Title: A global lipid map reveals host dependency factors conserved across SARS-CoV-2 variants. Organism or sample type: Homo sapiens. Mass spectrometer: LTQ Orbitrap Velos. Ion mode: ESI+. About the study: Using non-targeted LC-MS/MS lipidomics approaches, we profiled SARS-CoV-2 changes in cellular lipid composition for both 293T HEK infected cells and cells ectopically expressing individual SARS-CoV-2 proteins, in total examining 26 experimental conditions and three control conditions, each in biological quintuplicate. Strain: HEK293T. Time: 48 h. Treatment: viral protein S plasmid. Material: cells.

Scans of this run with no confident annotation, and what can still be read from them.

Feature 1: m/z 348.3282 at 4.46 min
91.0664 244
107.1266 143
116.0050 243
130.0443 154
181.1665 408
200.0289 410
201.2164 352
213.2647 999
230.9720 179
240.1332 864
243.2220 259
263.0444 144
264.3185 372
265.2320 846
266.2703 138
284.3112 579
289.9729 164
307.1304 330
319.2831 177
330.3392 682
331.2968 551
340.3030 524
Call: The ion is C23H42NO+. This scan alone may not settle the call. Some main peaks are unassigned, so the spectrum may be mixed.

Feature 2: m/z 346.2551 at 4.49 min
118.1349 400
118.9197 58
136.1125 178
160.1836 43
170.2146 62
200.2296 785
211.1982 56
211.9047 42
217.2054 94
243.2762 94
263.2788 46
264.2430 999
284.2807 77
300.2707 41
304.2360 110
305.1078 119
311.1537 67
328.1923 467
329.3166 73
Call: Low-mass fragments fit 136.1125 C9H14N+, 118.1349 C5H16N3+. Formula: undetermined. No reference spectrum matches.

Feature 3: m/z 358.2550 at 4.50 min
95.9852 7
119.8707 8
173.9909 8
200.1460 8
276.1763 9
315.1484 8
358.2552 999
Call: Ion formula probably C26H32N+. This scan alone may not settle the call.

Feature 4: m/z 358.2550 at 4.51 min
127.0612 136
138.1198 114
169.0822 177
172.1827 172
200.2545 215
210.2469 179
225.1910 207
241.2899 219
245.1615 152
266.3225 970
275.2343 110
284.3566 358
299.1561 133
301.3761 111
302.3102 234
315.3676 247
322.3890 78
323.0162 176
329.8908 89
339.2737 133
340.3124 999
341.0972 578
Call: Ion formula probably C26H32N+. This scan alone may not settle the call. Some main peaks are unassigned, so the spectrum may be mixed.

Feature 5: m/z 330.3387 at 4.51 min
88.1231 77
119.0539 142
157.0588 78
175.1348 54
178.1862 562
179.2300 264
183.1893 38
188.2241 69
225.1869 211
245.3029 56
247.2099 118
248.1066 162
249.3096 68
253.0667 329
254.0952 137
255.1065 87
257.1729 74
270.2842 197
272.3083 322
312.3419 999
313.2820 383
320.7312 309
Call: Ion formula probably C20H44NO2+. Some main peaks are unassigned, so the spectrum may be mixed.

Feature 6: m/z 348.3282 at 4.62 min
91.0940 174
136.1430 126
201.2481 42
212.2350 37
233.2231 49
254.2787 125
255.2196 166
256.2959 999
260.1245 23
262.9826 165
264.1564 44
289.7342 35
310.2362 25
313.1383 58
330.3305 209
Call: Ion formula probably C23H42NO+. This scan alone may not settle the call. Some main peaks are unassigned, so the spectrum may be mixed.

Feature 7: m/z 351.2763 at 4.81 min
91.0554 22
111.1178 24
113.1336 70 C8H17+
133.0868 999 C6H13O3+
151.0983 71 C6H15O4+
157.1600 44 C10H21O+ (C8H18O5 lost)
177.1129 112 C8H17O4+ (C10H22O2 lost)
181.1945 24
191.0741 28
194.0120 32
195.1251 65
201.1868 43 C12H25O2+ (C6H14O4 lost)
239.1499 121 C10H23O6+ (C8H16 lost)
285.8678 21
Call: [M+H]+ of C18H38O6; best candidate, uncertain: 3,6,9,12,15-Pentaoxatricosan-1-ol, CCCCCCCCOCCOCCOCCOCCOCCO.
Ranked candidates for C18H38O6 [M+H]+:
3,6,9,12,15-Pentaoxatricosan-1-ol, CCCCCCCCOCCOCCOCCOCCOCCO, p=0.70
not listed, p=0.30

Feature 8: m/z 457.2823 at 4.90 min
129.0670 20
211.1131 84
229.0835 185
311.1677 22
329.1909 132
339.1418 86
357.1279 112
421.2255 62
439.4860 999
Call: Ion formula probably C24H41O8+. This scan alone may not settle the call. Some main peaks are unassigned, so the spectrum may be mixed.

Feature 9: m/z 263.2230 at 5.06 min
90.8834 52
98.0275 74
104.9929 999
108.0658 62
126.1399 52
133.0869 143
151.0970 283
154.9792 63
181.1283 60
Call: The ion is C14H31O4+. This scan alone may not settle the call. Some main peaks are unassigned, so the spectrum may be mixed.

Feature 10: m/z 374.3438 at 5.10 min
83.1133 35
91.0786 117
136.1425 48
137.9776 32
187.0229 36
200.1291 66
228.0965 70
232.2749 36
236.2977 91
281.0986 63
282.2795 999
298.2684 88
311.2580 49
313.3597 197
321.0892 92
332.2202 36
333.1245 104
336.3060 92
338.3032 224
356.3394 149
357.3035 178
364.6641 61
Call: Ion formula probably C25H44NO+.

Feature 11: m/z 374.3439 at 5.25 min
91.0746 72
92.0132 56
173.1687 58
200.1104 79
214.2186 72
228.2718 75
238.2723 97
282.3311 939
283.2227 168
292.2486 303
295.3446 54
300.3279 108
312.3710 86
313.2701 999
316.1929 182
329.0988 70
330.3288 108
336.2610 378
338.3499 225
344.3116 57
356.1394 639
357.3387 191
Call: Ion formula probably C25H44NO+. This scan alone may not settle the call. Some main peaks are unassigned, so the spectrum may be mixed.

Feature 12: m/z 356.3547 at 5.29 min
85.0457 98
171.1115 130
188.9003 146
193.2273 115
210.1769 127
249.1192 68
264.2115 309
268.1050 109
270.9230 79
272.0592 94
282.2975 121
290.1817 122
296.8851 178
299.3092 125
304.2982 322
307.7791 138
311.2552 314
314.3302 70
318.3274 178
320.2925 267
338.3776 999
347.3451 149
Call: Ion formula probably C22H46NO2+. Some main peaks are unassigned, so the spectrum may be mixed.

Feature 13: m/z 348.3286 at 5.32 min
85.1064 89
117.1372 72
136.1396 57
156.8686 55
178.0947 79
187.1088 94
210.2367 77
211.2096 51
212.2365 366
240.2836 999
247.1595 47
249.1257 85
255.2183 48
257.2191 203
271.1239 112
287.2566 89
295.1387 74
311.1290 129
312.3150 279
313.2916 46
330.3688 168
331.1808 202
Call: Ion formula probably C23H42NO+. This scan alone may not settle the call. Some main peaks are unassigned, so the spectrum may be mixed.

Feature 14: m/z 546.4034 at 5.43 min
91.0594 53
91.9089 53
94.0598 50
121.0656 289 C8H9O+
132.1685 54
133.0867 999
139.0579 58
165.0923 445 C10H13O2+
177.1131 322
187.8633 67
191.1404 56
196.8852 53
207.9628 58
209.1198 205
227.9621 58
247.2075 407 C17H27O+
291.2342 664 C19H31O2+
351.2140 65
400.8539 62
403.2378 171
524.6827 59
536.2435 67
Call: Tentatively CCCCCCCCCc1ccc(OCCOCCOCCOCCOCCOCCOCCO)cc1 or a related isomer (C29H52O8, [M+NH4]+).
Ranked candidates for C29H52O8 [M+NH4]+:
CCCCCCCCCc1ccc(OCCOCCOCCOCCOCCOCCOCCO)cc1, p=0.21
CCCCCCC(C)(C)c1ccc(OCCOCCOCCOCCOCCOCCOCCO)cc1, p=0.17
not listed, p=0.62

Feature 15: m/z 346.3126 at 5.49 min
91.0548 168 C7H7+
92.0581 58
136.1130 62 C9H14N+
137.1166 26
211.2072 972 C14H27O+ (C9H13N lost)
211.2364 22
212.2106 999
254.2499 148 C16H32NO+ (C7H8 lost)
255.2532 177
286.2657 43
323.9956 21
346.3116 798 precursor
Call: Ion C23H40NO+, likely [M]+ of C23H40NO; structure open. Likely class: Benzene and substituted derivatives.
Ranked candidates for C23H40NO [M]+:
CCCCCCCCCCC(=O)CCC[N+](C)(C)Cc1ccccc1 (in silico), p=0.10
CCCCCCCCCC(=O)CCCC[N+](C)(C)Cc1ccccc1 (in silico), p=0.05
CCCCCCCCCCCC(=O)CC[N+](C)(C)Cc1ccccc1 (in silico), p=0.03
not listed, p=0.82
